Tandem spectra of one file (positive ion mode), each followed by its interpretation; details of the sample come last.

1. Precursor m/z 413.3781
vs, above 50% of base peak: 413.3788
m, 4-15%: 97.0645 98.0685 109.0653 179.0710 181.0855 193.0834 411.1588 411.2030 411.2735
The ion is C29H49O+. RT = 802 s

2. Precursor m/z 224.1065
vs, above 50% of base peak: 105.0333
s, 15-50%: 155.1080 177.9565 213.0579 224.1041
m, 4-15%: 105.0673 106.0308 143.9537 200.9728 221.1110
Tentative composition C15H14NO+. This scan alone may not settle the call. RT = 785 s

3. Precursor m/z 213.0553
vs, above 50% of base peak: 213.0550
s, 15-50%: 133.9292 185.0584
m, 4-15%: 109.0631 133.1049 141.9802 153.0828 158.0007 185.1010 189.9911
Tentative composition C13H9O3+. This scan alone may not settle the call. RT = 794 s

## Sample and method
Source: Citrus sinensis
Acquired on: maXis 4G
Preparation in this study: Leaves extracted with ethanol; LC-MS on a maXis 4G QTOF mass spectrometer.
Extract: ethanol
Method: maXis 4G LC-MS
Material: leaf
Title: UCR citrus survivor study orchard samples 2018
